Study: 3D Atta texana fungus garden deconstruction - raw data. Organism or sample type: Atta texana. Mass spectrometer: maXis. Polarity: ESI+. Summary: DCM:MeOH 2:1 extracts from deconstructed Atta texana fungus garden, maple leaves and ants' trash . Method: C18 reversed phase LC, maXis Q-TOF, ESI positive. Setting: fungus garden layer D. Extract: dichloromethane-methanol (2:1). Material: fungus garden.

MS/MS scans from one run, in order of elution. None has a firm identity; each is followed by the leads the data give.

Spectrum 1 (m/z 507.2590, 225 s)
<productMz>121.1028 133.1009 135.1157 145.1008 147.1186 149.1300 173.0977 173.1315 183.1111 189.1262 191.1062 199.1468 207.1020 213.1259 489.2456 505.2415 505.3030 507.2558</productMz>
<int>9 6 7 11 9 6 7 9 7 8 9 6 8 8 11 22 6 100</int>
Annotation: The ion is C27H39O9+.

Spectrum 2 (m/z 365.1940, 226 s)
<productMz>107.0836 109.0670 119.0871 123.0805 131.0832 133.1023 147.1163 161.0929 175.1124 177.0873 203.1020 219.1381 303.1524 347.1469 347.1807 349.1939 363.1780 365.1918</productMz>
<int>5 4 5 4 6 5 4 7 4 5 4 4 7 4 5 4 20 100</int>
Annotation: Tentative composition C18H30NaO6+. A better scan would help confirm this. Estimated probability 0.84.
Peak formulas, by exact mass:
- 123.0805 C8H11O+
- 147.1163 C11H15+
- 161.0929 C9H14NaO+
- 175.1124 C12H15O+
- 219.1381 C14H19O2+
- 365.1918 precursor

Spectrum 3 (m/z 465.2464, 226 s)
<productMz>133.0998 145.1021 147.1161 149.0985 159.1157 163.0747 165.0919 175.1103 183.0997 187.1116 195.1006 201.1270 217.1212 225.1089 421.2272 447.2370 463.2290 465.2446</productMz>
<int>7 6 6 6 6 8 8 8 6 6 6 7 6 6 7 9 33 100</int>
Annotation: Tentative composition C23H38NaO8+. A better scan would help confirm this. Estimated probability 0.80.
Peak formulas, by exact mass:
- 147.1161 C11H15+
- 159.1157 C12H15+
- 163.0747 C10H11O2+
- 183.0997 C8H16NaO3+
- 187.1116 C13H15O+
- 195.1006 C11H15O3+
- 201.1270 C14H17O+
- 217.1212 C14H17O2+
- 225.1089 C10H18NaO4+
- 447.2370 C23H36NaO7+ loss of H2O
- 465.2446 precursor

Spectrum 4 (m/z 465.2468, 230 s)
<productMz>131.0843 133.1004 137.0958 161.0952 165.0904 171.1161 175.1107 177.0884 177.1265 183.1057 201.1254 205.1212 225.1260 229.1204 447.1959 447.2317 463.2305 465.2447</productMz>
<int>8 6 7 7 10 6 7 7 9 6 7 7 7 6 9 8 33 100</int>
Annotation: Small ions: 171.1161 C13H15+. No confident formula. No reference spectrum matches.

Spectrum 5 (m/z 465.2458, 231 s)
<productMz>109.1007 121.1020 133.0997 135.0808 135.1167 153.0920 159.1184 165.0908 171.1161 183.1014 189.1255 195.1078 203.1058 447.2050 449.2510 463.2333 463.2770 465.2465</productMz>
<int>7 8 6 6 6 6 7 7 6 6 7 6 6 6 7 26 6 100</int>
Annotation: The ion is C25H37O8+. A better scan would help confirm this.

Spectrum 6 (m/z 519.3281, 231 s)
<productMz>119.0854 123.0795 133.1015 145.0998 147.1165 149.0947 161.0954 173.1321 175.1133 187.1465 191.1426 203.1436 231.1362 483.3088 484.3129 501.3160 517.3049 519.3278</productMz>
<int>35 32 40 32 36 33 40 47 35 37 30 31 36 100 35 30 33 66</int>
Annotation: Tentative composition C28H48NaO7+. Estimated probability 0.60.
Peak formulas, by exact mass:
- 119.0854 C9H11+
- 123.0795 C8H11O+
- 147.1165 C11H15+
- 161.0954 C11H13O+
- 173.1321 C13H17+
- 191.1426 C13H19O+
- 203.1436 C14H19O+
- 231.1362 C13H20NaO2+
- 501.3160 C28H46NaO6+ loss of H2O
- 519.3278 precursor

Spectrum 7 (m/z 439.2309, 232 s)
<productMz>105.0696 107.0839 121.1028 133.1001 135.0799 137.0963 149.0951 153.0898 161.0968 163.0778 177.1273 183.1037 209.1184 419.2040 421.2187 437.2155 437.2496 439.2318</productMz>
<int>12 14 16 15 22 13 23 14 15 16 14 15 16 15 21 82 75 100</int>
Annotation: Tentative composition C23H35O8+.

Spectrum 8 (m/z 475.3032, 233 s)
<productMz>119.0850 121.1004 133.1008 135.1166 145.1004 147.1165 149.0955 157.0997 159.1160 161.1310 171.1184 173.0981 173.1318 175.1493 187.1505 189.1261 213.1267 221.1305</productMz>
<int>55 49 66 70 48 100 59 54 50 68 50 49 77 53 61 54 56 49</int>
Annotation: Ion C28H43O6+, likely [M+H]+ of C28H42O6; structure open.

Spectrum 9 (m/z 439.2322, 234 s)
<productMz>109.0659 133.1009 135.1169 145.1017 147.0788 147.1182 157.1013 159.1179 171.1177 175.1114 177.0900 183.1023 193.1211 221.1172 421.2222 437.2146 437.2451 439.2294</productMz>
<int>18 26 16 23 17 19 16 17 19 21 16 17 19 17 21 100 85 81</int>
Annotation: Precursor loses H2O to 421.2222. Small ions: 157.1013 C12H13+. No confident formula. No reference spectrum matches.

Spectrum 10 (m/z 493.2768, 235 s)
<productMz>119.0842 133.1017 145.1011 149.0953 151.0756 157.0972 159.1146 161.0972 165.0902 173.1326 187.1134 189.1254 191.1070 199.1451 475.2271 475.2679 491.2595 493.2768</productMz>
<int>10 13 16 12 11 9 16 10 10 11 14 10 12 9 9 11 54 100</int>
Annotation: Tentative composition C25H42NaO8+. A better scan would help confirm this. Estimated probability 0.85.
Peak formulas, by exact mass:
- 149.0953 C10H13O+
- 151.0756 C9H11O2+
- 165.0902 C10H13O2+
- 173.1326 C13H17+
- 189.1254 C11H18NaO+
- 191.1070 C12H15O2+
- 475.2679 C25H40NaO7+ loss of H2O
- 493.2768 precursor

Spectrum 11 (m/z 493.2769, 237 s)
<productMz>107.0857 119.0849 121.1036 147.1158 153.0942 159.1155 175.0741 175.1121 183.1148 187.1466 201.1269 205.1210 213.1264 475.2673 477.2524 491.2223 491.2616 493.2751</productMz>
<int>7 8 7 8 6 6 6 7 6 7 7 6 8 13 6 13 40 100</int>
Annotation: Tentative composition C25H42NaO8+. Estimated probability 0.82.
Peak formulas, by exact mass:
- 107.0857 C8H11+
- 119.0849 C9H11+
- 147.1158 C11H15+
- 175.1121 C12H15O+
- 201.1269 C14H17O+
- 213.1264 C15H17O+
- 475.2673 C25H40NaO7+ loss of H2O
- 493.2751 precursor

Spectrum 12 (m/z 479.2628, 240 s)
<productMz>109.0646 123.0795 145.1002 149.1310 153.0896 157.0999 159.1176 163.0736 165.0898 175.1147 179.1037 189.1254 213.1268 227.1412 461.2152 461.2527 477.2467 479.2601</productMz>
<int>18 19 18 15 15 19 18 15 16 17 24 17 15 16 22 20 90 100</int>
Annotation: Precursor loses H2O to 461.2527. No confident formula. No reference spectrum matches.

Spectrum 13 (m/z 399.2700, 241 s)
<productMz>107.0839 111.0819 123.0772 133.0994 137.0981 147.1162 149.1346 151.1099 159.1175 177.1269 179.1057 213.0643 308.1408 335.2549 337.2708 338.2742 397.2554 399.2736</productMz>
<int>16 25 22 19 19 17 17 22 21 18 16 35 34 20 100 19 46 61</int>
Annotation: Tentative composition C20H40NaO6+. A better scan would help confirm this. Estimated probability 0.75.
Peak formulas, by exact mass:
- 123.0772 C6H12NaO+
- 147.1162 C11H15+
- 151.1099 C8H16NaO+
- 159.1175 C12H15+
- 177.1269 C12H17O+
- 179.1057 C11H15O2+
- 335.2549 C19H36NaO3+ loss of CH2O2 + H2O
- 337.2708 C19H38NaO3+ loss of CH2O3
- 399.2736 precursor

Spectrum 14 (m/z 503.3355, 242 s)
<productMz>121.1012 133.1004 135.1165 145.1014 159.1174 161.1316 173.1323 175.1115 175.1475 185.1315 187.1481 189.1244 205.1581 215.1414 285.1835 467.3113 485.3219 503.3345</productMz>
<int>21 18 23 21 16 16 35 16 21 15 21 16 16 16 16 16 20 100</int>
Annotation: The ion is C30H47O6+. A better scan would help confirm this. Estimated probability 0.93.
Peak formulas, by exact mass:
- 159.1174 C12H15+
- 161.1316 C12H17+
- 173.1323 C13H17+
- 175.1115 C12H15O+
- 175.1475 C13H19+
- 185.1315 C14H17+
- 187.1481 C14H19+
- 205.1581 C14H21O+
- 285.1835 C19H25O2+
- 503.3345 precursor

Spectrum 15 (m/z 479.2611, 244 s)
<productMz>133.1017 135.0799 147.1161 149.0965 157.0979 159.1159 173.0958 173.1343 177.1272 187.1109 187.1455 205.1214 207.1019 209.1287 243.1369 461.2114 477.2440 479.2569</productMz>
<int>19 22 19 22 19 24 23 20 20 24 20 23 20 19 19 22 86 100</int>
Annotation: Small ions: 159.1159 C12H15+, 149.0965 C10H13O+, 147.1161 C11H15+. Tentative formulas, best first: C24H40NaO8+ (score 0.23, explains 86%). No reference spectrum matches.

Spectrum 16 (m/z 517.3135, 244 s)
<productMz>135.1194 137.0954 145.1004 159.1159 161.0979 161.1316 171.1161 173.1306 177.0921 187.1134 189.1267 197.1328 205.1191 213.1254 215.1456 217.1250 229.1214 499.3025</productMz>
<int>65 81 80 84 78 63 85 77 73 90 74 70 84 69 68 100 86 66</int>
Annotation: Tentative composition C30H45O7+. A better scan would help confirm this. Estimated probability 0.84.
Peak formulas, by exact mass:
- 137.0954 C9H13O+
- 159.1159 C12H15+
- 161.1316 C12H17+
- 171.1161 C13H15+
- 189.1267 C13H17O+
- 197.1328 C15H17+
- 229.1214 C15H17O2+
- 499.3025 C30H43O6+ loss of H2O

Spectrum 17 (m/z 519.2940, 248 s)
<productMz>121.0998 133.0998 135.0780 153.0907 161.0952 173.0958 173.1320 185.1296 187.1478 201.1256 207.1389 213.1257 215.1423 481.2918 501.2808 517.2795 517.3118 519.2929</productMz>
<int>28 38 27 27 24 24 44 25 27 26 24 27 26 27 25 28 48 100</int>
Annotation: Tentative composition C29H43O8+.

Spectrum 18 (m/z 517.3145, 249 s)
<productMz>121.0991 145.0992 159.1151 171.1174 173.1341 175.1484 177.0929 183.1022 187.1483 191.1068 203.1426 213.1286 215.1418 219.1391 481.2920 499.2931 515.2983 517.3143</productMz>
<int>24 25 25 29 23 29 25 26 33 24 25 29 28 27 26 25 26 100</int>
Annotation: Tentative composition C30H45O7+.

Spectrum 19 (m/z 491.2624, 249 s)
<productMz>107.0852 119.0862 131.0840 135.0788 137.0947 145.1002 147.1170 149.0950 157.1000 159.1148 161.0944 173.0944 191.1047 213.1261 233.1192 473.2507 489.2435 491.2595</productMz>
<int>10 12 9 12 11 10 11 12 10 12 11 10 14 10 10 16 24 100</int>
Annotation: Tentative composition C25H40NaO8+. A better scan would help confirm this. Estimated probability 0.82.
Peak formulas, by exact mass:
- 107.0852 C8H11+
- 119.0862 C9H11+
- 135.0788 C7H12NaO+
- 147.1170 C11H15+
- 149.0950 C10H13O+
- 161.0944 C9H14NaO+
- 173.0944 C10H14NaO+
- 191.1047 C10H16NaO2+
- 213.1261 C15H17O+
- 473.2507 C25H38NaO7+ loss of H2O
- 491.2595 precursor

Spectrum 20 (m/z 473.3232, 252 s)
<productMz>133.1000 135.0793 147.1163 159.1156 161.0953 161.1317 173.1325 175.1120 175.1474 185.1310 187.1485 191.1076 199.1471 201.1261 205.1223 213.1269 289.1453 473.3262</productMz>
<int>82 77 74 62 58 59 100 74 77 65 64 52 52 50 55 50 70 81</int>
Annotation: Tentative composition C29H45O5+. A better scan would help confirm this. Estimated probability 0.70.
Peak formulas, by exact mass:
- 147.1163 C11H15+
- 161.0953 C11H13O+
- 161.1317 C12H17+
- 173.1325 C13H17+
- 175.1120 C12H15O+
- 175.1474 C13H19+
- 187.1485 C14H19+
- 199.1471 C15H19+
- 205.1223 C13H17O2+
- 213.1269 C15H17O+
- 473.3262 precursor

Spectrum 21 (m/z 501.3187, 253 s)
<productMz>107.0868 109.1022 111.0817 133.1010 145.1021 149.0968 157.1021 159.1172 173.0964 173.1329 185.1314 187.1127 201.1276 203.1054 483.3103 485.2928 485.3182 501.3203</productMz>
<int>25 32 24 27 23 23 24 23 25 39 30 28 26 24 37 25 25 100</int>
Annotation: Tentative composition C30H45O6+. Estimated probability 0.60.
Peak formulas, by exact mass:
- 149.0968 C10H13O+
- 159.1172 C12H15+
- 173.0964 C12H13O+
- 173.1329 C13H17+
- 185.1314 C14H17+
- 201.1276 C14H17O+
- 483.3103 C30H43O5+ loss of H2O
- 501.3203 precursor

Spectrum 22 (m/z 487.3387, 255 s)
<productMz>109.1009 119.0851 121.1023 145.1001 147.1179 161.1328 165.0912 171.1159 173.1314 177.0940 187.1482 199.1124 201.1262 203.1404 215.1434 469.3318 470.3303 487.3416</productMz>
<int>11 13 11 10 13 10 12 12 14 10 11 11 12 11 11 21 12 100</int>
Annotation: Ion C30H47O5+, likely [M+H]+ of C30H46O5; structure open. A better scan would help confirm this. Estimated probability 0.74.
Peak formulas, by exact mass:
- 109.1009 C8H13+
- 119.0851 C9H11+
- 161.1328 C12H17+
- 165.0912 C10H13O2+
- 171.1159 C13H15+
- 173.1314 C13H17+
- 187.1482 C14H19+
- 199.1124 C14H15O+
- 201.1262 C14H17O+
- 215.1434 C15H19O+
- 469.3318 C30H45O4+ loss of H2O
- 487.3416 precursor
Structure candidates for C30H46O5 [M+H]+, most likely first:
- 11-Anhydro-16-oxoalisol A, CC(CC(O)C(O)C(C)(C)O)C1=C2C=CC3C4(C)CCC(=O)C(C)(C)C4CCC3(C)C2(C)CC1=O: 17%
- none of these: 83%

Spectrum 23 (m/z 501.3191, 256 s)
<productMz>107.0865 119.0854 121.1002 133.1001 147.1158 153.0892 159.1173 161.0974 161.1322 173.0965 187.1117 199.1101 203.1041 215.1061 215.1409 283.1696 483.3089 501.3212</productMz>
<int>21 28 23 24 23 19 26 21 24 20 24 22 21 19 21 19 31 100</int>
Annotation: Tentative composition C30H45O6+. Estimated probability 0.66.
Peak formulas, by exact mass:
- 119.0854 C9H11+
- 147.1158 C11H15+
- 159.1173 C12H15+
- 161.1322 C12H17+
- 173.0965 C12H13O+
- 187.1117 C13H15O+
- 215.1061 C14H15O2+
- 283.1696 C19H23O2+
- 483.3089 C30H43O5+ loss of H2O
- 501.3212 precursor

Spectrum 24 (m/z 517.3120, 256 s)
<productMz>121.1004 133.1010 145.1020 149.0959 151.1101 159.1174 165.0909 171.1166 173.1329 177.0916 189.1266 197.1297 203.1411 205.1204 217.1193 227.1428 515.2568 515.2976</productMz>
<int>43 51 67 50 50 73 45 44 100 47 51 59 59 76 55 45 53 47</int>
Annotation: Tentative composition C28H46NaO7+. Estimated probability 0.60.
Peak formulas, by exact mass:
- 149.0959 C10H13O+
- 151.1101 C8H16NaO+
- 159.1174 C12H15+
- 165.0909 C10H13O2+
- 171.1166 C13H15+
- 173.1329 C13H17+
- 177.0916 C11H13O2+
- 189.1266 C13H17O+
- 203.1411 C12H20NaO+
- 205.1204 C11H18NaO2+
- 217.1193 C12H18NaO2+
- 227.1428 C16H19O+

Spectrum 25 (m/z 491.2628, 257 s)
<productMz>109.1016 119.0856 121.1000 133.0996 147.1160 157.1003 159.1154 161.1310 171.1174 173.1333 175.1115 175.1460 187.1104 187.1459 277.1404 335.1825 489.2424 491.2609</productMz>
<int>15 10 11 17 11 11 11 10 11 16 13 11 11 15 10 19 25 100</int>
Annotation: Tentative composition C27H39O8+. Estimated probability 0.84.
Peak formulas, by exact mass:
- 109.1016 C8H13+
- 119.0856 C9H11+
- 147.1160 C11H15+
- 157.1003 C12H13+
- 171.1174 C13H15+
- 173.1333 C13H17+
- 175.1115 C12H15O+
- 491.2609 precursor
